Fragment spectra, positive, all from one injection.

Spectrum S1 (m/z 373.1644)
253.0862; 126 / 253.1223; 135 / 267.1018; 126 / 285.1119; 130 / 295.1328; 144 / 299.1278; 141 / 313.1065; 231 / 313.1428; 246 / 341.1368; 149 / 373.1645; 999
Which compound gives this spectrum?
Precursor loses C2H4O2 to 313.1428. Ion formula probably C21H25O6+. Estimated probability 0.88. tR 533 s.

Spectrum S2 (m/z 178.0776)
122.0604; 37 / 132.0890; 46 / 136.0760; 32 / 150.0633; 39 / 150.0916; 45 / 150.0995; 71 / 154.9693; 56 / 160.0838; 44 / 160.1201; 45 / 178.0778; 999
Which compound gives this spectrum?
No confident match or formula. tR 534 s.

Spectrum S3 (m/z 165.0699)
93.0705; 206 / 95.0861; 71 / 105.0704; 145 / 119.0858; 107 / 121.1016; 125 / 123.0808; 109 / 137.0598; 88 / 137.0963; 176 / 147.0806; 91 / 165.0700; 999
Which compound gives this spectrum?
No annotation. tR 534 s.

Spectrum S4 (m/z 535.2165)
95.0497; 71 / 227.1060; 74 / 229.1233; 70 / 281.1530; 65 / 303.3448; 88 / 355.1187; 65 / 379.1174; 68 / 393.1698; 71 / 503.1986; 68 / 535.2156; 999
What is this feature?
Ion formula probably C27H35O11+. Estimated probability 0.54. tR 535 s.

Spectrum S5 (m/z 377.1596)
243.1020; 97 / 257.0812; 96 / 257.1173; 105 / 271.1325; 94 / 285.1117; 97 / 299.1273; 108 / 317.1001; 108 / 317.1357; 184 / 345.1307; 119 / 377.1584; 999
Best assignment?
Ion C20H25O7+, likely [M+H]+ of C20H24O7; structure open. Estimated probability 0.72. tR 535 s.

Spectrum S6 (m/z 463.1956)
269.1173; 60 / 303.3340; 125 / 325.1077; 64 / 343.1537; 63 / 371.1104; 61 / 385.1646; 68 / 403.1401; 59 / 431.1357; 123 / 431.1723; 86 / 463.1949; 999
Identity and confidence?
Ion formula probably C24H31O9+. Estimated probability 0.81. tR 535 s.
Candidates for C24H30O9 [M+H]+, with the chance of each: COC(=O)C1CC(OC(C)=O)C(=O)C2C1(C)CCC1C(=O)OC(C(O)c3ccco3)CC12C, p=17%; COC(=O)C1CC(OC(C)=O)C(=O)C2C1(C)CCC1C(=O)OC(c3ccoc3CO)CC12C, p=3%; not listed, p=80%

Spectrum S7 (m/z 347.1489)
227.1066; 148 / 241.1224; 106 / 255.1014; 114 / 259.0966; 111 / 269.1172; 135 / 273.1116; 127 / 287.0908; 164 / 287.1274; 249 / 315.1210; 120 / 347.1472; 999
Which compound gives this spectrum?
Precursor loses C2H4O2 to 287.1274. tR 536 s.

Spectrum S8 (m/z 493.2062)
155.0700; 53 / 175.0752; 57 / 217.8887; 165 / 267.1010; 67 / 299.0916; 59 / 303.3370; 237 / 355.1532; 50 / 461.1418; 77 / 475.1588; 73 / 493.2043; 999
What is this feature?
No annotation. tR 537 s.

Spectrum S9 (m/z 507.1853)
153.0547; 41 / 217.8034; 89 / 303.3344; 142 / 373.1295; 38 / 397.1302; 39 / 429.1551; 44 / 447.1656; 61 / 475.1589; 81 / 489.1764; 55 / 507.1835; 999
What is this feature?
Precursor loses H2O to 489.1764, CH4O to 475.1589, C2H4O2 to 447.1656. Low-mass fragments fit 153.0547 C8H9O3+. tR 538 s.

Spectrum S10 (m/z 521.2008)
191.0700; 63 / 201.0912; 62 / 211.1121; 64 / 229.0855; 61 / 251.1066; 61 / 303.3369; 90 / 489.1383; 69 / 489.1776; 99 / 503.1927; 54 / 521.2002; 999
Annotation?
Precursor loses H2O to 503.1927. Ion formula probably C26H33O11+. Estimated probability 0.57. tR 538 s.

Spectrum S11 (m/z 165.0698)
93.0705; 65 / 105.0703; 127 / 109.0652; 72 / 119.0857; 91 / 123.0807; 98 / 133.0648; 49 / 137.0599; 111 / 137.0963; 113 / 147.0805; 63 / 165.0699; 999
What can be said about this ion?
Unassigned. tR 540 s.

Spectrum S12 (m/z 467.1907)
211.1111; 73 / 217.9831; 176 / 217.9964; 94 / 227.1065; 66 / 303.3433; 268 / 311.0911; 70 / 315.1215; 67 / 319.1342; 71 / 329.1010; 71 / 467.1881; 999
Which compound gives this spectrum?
Unknown. tR 541 s.

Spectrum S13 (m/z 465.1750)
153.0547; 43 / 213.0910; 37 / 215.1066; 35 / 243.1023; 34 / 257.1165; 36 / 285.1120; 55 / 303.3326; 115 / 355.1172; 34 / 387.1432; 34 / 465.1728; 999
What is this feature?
Precursor loses C6H12O6 to 285.1120. Low-mass fragments fit 153.0547 C8H9O3+. tR 541 s.

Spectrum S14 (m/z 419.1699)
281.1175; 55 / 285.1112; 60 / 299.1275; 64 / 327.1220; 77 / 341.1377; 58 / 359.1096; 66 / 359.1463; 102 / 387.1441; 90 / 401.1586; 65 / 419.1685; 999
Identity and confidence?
Precursor loses CH4O to 387.1441. Ion C22H27O8+, likely [M+H]+ of C22H26O8; structure open. Estimated probability 0.84. tR 541 s.

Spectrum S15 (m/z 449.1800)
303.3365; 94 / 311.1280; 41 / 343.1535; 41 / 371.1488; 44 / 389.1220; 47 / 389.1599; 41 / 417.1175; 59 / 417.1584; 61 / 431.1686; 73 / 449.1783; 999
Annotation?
Precursor loses C2H4O2 to 389.1599. tR 542 s.

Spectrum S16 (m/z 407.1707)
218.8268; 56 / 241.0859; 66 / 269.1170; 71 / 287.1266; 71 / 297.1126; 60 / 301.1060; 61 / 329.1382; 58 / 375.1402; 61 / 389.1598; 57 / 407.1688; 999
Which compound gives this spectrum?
Precursor loses H2O to 389.1598. Ion formula probably C21H27O8+. Estimated probability 0.81. tR 543 s.
Candidates for C21H26O8 [M+H]+, with the chance of each: Ailantinol A, COC(=O)C(C)C1CC(=O)OC2CC3C(C)=CC(=O)C(O)C3(C)C3C(=O)OCC213, p=29%; COC(=O)CC1C(C)C(=O)OC2CC3C(C)=CC(=O)C(O)C3(C)C3C(=O)OCC213, p=3%; not listed, p=68%

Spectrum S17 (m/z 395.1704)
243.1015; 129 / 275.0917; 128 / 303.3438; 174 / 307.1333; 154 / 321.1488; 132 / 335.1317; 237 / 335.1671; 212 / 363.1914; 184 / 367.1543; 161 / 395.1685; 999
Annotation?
Ion formula probably C20H27O8+. This ion alone may not settle the call. tR 543 s.

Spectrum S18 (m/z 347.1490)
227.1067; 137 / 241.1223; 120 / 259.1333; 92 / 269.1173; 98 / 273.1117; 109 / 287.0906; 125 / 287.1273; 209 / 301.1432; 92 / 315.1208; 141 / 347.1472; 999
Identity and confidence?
Precursor loses CH2O2 to 301.1432. tR 543 s.

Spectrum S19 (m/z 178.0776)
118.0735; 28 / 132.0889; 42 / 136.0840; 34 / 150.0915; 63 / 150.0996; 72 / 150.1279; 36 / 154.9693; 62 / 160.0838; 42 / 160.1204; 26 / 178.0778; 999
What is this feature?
No annotation. tR 544 s.

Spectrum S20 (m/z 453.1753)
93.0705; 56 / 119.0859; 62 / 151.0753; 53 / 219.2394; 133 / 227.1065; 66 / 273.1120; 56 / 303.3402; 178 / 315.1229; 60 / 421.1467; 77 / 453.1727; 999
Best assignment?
Precursor loses C6H12O6 to 273.1120. Low-mass fragments fit 119.0859 C9H11+, 93.0705 C7H9+. tR 544 s.

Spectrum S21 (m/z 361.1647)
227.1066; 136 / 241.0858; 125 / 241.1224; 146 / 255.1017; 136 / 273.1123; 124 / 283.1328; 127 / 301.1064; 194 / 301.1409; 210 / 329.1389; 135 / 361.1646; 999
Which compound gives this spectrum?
Precursor loses CH4O to 329.1389. Ion C20H25O6+, likely [M+H]+ of C20H24O6; structure open. Estimated probability 0.72. tR 544 s.

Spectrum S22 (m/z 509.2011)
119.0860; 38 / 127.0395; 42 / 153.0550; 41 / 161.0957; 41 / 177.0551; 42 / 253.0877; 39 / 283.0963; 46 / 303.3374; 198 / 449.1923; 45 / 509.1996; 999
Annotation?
Low-mass fragments fit 153.0550 C8H9O3+, 127.0395 C6H7O3+, 119.0860 C9H11+. tR 545 s.

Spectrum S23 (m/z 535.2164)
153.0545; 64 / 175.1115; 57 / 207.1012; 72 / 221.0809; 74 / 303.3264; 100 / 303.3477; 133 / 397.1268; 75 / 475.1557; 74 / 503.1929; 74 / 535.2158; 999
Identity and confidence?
Ion formula probably C27H35O11+. A better scan would help confirm this. Estimated probability 0.75. tR 545 s.

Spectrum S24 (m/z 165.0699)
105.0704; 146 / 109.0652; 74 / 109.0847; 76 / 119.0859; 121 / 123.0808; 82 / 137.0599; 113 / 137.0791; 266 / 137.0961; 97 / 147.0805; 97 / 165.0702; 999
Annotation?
No confident match or formula. tR 546 s.

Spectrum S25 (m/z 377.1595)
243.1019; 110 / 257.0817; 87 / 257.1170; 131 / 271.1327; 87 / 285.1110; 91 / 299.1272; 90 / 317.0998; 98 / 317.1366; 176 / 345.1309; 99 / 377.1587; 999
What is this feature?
Ion C20H25O7+, likely [M+H]+ of C20H24O7; structure open. Estimated probability 0.74. tR 546 s.

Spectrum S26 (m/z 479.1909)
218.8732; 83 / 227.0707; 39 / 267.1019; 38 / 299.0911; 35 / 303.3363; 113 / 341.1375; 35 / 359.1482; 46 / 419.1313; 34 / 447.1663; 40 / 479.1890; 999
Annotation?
Precursor loses CH4O to 447.1663. tR 547 s.

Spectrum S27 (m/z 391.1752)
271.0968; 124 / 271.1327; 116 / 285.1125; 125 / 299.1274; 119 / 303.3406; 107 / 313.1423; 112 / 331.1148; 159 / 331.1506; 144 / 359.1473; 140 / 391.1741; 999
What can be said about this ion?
Ion C21H27O7+, likely [M+H]+ of C21H26O7; structure open. Estimated probability 0.89. tR 547 s.

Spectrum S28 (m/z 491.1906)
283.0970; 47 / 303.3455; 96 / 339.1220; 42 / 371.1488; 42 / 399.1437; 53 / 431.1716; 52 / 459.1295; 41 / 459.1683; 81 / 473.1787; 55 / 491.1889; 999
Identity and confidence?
Precursor loses C2H4O2 to 431.1716. tR 547 s.

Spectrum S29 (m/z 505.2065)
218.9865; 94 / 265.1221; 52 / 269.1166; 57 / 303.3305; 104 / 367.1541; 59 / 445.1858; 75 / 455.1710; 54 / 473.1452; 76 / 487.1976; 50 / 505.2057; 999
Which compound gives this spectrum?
Precursor loses H2O to 487.1976, C2H4O2 to 445.1858. Ion formula probably C26H33O10+. Estimated probability 0.67. tR 549 s.

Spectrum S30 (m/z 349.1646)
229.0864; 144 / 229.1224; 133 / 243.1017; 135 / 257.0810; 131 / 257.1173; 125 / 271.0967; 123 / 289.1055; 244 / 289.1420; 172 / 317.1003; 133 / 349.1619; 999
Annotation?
Not annotated. tR 549 s.

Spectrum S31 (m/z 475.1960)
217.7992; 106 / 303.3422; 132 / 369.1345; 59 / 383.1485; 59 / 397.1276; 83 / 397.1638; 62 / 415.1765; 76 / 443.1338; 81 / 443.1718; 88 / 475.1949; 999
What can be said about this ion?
Precursor loses CH4O to 443.1718, C2H4O2 to 415.1765. Ion formula probably C25H31O9+. Estimated probability 0.78. tR 549 s.

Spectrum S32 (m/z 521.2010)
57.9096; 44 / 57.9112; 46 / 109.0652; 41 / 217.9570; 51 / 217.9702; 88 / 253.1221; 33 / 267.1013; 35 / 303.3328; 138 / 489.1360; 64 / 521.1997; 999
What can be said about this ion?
Ion formula probably C26H33O11+. Estimated probability 0.57. tR 549 s.
Candidates for C26H32O11 [M+H]+, with the chance of each: Symplocosin, COc1cc(C2OCC3C(c4ccc(OC5OC(CO)C(O)C(O)C5O)c(OC)c4)OCC23)ccc1O, p=15%; not listed, p=85%

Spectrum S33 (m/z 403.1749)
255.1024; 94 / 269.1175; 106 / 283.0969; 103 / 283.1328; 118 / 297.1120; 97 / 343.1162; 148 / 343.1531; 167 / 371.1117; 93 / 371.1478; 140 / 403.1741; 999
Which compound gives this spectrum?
Ion C22H27O7+, likely [M+H]+ of C22H26O7; structure open. Estimated probability 0.94. tR 550 s.

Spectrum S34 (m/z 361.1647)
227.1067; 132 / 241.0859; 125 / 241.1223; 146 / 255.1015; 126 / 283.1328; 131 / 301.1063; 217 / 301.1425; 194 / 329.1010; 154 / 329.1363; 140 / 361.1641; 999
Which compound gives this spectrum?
Ion C20H25O6+, likely [M+H]+ of C20H24O6; structure open. Estimated probability 0.88. tR 550 s.

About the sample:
Listed for the study as a whole: Synechococcus, environmental samples
Mass spectrometer: Orbitrap QExactive HF
Preparation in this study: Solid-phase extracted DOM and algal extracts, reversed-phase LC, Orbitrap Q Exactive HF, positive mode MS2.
Material: mixture of algal extract and marine DOM
Project: DOM Interlab-LCMS 2021 - lab15
